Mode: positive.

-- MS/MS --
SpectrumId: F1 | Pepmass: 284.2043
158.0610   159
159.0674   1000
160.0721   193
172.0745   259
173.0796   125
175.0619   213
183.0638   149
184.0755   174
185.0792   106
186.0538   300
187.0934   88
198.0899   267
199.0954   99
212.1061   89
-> Likely formula C19H25NO ([M+H]+, ion C19H26NO+). Likely class: Quinolines and derivatives. (p = 0.84). RT = 4.5 min.
Fragment ions: 158.0610: C10H8NO+; 172.0745: C11H10NO+; 184.0755: C12H10NO+; 198.0899: C13H12NO+; 212.1061: C14H14NO+
Candidates for C19H25NO [M+H]+, with the chance of each: CCCCCCCCC=Cc1cc(=O)c2ccccc2[nH]1 (in silico): 0.13; 3-methyl-2-[(E)-non-1-enyl]-1H-quinolin-4-one, CCCCCCCC=Cc1[nH]c2ccccc2c(=O)c1C: 0.03; none of these: 0.84

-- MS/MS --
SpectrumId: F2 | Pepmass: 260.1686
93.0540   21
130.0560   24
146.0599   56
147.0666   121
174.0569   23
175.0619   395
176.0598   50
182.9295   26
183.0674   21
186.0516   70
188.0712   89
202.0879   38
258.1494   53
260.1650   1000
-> Reads as calcium adduct ion (CaC15H26N+). A better scan would help confirm this. (p = 0.60). RT = 4.5 min

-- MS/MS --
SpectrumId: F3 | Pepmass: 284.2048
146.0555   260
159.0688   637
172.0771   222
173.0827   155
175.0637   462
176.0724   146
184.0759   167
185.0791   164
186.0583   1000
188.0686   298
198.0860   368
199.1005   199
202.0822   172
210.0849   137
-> Ion formula probably C19H26NO+. Some main peaks are unassigned, so the spectrum may be mixed. RT = 4.5 min

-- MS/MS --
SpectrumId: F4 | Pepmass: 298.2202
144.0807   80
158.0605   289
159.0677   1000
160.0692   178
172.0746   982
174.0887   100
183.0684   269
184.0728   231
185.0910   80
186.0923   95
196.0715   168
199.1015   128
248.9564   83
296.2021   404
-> Likely formula C20H27NO ([M+H]+, ion C20H28NO+). (p = 0.73). RT = 4.5 min.
Fragment ions: 144.0807: C10H10N+; 158.0605: C10H8NO+; 172.0746: C11H10NO+; 186.0923: C12H12NO+

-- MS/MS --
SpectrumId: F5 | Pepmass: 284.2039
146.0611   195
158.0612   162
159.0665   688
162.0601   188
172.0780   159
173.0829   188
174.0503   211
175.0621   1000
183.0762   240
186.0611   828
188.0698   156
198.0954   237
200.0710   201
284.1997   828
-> Ion formula probably C19H26NO+. Some main peaks are unassigned, so the spectrum may be mixed. RT = 4.6 min

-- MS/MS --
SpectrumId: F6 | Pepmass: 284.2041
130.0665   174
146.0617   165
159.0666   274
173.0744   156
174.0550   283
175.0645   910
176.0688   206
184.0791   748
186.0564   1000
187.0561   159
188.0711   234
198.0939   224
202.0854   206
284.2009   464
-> Reads as calcium adduct ion (CaC13H30N3O+). (p = 0.91). RT = 4.6 min

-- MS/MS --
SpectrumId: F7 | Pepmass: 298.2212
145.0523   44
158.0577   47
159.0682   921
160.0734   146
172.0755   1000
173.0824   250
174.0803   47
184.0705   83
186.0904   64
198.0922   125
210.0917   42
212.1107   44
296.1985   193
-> Tentatively CCCCCCCCC=CCc1cc(=O)c2ccccc2[nH]1 or a related isomer (C20H27NO, [M+H]+). Likely class: Quinolines and derivatives. (p = 0.52). RT = 4.6 min.
Fragment ions: 172.0755: C11H10NO+; 186.0904: C12H12NO+; 198.0922: C13H12NO+
Candidates for C20H27NO [M+H]+, with the chance of each: CCCCCCCCC=CCc1cc(=O)c2ccccc2[nH]1: 0.52; 2-[(E)-dec-1-enyl]-1-methylquinolin-4-one, CCCCCCCCC=Cc1cc(=O)c2ccccc2n1C: 0.06; 2-octyl-1-prop-1-enylquinolin-4-one, CC=Cn1c(CCCCCCCC)cc(=O)c2ccccc21: 0.04; none of these: 0.38

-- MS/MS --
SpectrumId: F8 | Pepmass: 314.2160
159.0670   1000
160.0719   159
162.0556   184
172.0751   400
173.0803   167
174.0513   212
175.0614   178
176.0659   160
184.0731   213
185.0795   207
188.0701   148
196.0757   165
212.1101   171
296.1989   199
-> Likely formula C20H27NO2 ([M+H]+, ion C20H28NO2+). (p = 0.73). RT = 4.6 min.
Fragment ions: 162.0556: C9H8NO2+; 172.0751: C11H10NO+; 188.0701: C11H10NO2+; 296.1989: C20H26NO+

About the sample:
Source: Pseudomonas aeruginosa
MS platform: microTOF LC
Study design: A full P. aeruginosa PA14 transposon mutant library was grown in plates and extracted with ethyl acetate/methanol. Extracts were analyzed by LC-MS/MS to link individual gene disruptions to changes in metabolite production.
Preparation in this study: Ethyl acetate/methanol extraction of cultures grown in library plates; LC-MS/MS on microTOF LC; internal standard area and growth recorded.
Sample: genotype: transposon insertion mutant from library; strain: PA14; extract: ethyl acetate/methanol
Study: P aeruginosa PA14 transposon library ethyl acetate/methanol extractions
Keywords: proteomics
